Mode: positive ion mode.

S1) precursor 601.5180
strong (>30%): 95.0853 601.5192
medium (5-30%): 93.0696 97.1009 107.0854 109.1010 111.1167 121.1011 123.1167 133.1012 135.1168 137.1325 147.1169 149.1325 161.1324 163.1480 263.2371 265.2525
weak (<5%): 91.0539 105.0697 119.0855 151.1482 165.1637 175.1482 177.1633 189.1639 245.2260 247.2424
C39H69O4+; most likely C39H70O5 as [M+H-H2O]+. No structure assigned. (p = 0.84). RT 15.6 min.
Assigned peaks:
- 91.0539 C7H7+
- 93.0696 C7H9+
- 95.0853 C7H11+
- 97.1009 C7H13+
- 105.0697 C8H9+
- 107.0854 C8H11+
- 109.1010 C8H13+
- 111.1167 C8H15+
- 119.0855 C9H11+
- 121.1011 C9H13+
- 123.1167 C9H15+
- 133.1012 C10H13+
- 135.1168 C10H15+
- 137.1325 C10H17+
- 147.1169 C11H15+
- 149.1325 C11H17+
- 151.1482 C11H19+
- 161.1324 C12H17+
- 163.1480 C12H19+
- 165.1637 C12H21+
- 175.1482 C13H19+
- 177.1633 C13H21+
- 189.1639 C14H21+
- 245.2260 C18H29+
- 247.2424 C18H31+
- 263.2371 C18H31O+
- 265.2525 C18H33O+
- 601.5192 C39H69O4+ (precursor)

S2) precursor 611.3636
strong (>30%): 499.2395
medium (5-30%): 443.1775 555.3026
Best ion formula, uncertain: C40H52O3P+. Class: Benzene and substituted derivatives. (p = 0.66). RT 15.7 min.
Assigned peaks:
- 443.1775 C28H28O3P+
- 499.2395 C32H36O3P+
- 555.3026 C36H44O3P+ loss of C4H8
Ranked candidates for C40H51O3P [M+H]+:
- CC(C)(C)c1ccc(OP(Oc2ccc(-c3ccccc3)cc2)Oc2ccc(C(C)(C)C)cc2C(C)(C)C)c(C(C)(C)C)c1 (in silico) (0.10)
- none of these (0.90)

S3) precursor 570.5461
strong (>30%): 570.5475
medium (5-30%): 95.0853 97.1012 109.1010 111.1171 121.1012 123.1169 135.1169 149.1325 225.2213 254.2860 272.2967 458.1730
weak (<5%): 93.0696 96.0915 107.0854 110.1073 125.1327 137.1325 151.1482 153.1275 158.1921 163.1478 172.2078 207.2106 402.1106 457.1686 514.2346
Fragments with one fitting formula: 163.1478 C12H19+, 153.1275 C10H17O+, 151.1482 C11H19+, 149.1325 C11H17+, 137.1325 C10H17+, 135.1169 C10H15+, 125.1327 C9H17+, 123.1169 C9H15+, 121.1012 C9H13+, 111.1171 C8H15+, 109.1010 C8H13+, 107.0854 C8H11+, 97.1012 C7H13+, 95.0853 C7H11+, 93.0696 C7H9+. No confident formula. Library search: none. RT 15.7 min.

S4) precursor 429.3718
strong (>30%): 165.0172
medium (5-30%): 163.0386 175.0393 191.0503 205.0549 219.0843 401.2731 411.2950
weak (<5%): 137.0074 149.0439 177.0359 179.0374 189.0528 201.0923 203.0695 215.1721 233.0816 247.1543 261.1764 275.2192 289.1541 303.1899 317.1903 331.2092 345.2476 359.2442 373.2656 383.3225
Composition C29H49O2+; not identified further. This scan alone may not settle the call. Some main peaks are unassigned, so the spectrum may be mixed. RT 15.8 min.

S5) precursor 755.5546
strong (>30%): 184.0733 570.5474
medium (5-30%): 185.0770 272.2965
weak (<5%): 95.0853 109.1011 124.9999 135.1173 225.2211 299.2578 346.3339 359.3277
Formula candidates: C45H75N2O7+ (88% of fragment height). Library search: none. RT 15.8 min.

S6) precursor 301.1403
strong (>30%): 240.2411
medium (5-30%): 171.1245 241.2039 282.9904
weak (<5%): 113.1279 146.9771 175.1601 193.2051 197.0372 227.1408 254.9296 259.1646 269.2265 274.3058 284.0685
Best ion formula, uncertain: C16H22NaO4+. This scan alone may not settle the call. RT 15.8 min.

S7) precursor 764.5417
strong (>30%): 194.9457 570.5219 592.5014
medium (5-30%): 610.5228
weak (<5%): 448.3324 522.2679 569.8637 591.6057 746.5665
Best ion formula, uncertain: C40H79NO10P+. This scan alone may not settle the call. RT 15.8 min.

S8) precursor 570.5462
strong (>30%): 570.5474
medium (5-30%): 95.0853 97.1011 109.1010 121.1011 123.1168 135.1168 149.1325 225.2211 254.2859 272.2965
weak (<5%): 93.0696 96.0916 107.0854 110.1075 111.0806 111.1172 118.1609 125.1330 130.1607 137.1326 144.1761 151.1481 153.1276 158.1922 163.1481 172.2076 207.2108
Fragments with one fitting formula: 163.1481 C12H19+, 153.1276 C10H17O+, 151.1481 C11H19+, 149.1325 C11H17+, 137.1326 C10H17+, 135.1168 C10H15+, 125.1330 C9H17+, 123.1168 C9H15+, 121.1011 C9H13+, 111.1172 C8H15+, 111.0806 C7H11O+, 109.1010 C8H13+, 107.0854 C8H11+, 97.1011 C7H13+, 95.0853 C7H11+, 93.0696 C7H9+. No confident formula. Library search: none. RT 15.9 min.

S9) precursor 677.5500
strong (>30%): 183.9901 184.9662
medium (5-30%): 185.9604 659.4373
Likely inorganic or metal-containing ion. This scan alone may not settle the call. (p = 0.75). RT 15.9 min.

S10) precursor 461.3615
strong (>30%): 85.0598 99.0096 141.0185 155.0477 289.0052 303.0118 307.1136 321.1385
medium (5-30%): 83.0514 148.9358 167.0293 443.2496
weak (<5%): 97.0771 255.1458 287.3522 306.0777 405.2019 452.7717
Best ion formula, uncertain: C29H49O4+. Some main peaks are unassigned, so the spectrum may be mixed. RT 16.0 min.

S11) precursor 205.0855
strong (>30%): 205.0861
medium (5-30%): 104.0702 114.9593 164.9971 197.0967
Best ion formula, uncertain: C12H13O3+. RT 16.0 min.

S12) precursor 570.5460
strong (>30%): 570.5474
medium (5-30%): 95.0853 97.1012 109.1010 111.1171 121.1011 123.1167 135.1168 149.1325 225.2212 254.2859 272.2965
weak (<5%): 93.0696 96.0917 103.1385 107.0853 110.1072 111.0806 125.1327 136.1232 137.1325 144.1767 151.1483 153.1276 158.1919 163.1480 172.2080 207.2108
Fragments with one fitting formula: 163.1480 C12H19+, 153.1276 C10H17O+, 151.1483 C11H19+, 149.1325 C11H17+, 137.1325 C10H17+, 135.1168 C10H15+, 125.1327 C9H17+, 123.1167 C9H15+, 121.1011 C9H13+, 111.1171 C8H15+, 109.1010 C8H13+, 107.0853 C8H11+, 97.1012 C7H13+, 95.0853 C7H11+, 93.0696 C7H9+. No confident formula. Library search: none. RT 16.1 min.

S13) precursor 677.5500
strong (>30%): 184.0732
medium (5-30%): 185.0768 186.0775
Best ion formula, uncertain: C37H76N2O6P+. The selected precursor is its M+2 isotope peak. (p = 0.67). RT 16.1 min.

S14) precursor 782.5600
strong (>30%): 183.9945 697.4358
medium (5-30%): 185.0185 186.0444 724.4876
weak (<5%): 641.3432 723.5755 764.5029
A weak lead: PC 36:5, C44H78NO8P, [M+H]+. The selected precursor is its M+2 isotope peak. (p = 0.58). RT 16.2 min.

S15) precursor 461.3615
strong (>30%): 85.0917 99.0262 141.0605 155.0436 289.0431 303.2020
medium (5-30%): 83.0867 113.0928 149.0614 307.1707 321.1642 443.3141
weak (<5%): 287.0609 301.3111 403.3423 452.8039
Best ion formula, uncertain: C29H49O4+. This scan alone may not settle the call. Some main peaks are unassigned, so the spectrum may be mixed. RT 16.4 min.

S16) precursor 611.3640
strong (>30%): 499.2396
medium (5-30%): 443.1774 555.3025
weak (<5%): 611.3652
Best ion formula, uncertain: C40H52O3P+. Class: Benzene and substituted derivatives. (p = 0.66). RT 16.5 min.
Assigned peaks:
- 443.1774 C28H28O3P+
- 499.2396 C32H36O3P+
- 555.3025 C36H44O3P+ loss of C4H8
- 611.3652 C40H52O3P+ (precursor)
Ranked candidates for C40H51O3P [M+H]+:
- CC(C)(C)c1ccc(OP(Oc2ccc(-c3ccccc3)cc2)Oc2ccc(C(C)(C)C)cc2C(C)(C)C)c(C(C)(C)C)c1 (in silico) (0.10)
- none of these (0.90)

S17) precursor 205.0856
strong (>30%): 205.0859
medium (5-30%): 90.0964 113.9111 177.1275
Best ion formula, uncertain: C12H13O3+. RT 16.6 min.

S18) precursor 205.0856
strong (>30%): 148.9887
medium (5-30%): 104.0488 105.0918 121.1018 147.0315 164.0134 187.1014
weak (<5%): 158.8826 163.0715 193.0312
Best ion formula, uncertain: C12H13O3+. This scan alone may not settle the call. Some main peaks are unassigned, so the spectrum may be mixed. RT 16.6 min.

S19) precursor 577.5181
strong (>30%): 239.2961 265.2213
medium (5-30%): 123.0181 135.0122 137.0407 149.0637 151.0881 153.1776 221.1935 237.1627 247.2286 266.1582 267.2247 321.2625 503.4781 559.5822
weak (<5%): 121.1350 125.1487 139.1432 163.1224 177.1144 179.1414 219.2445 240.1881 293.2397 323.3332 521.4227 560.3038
Composition C37H69O4+; not identified further. This scan alone may not settle the call. RT 16.8 min.

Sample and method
Species: Homo sapiens
Instrument: LTQ Velos ETD
Sample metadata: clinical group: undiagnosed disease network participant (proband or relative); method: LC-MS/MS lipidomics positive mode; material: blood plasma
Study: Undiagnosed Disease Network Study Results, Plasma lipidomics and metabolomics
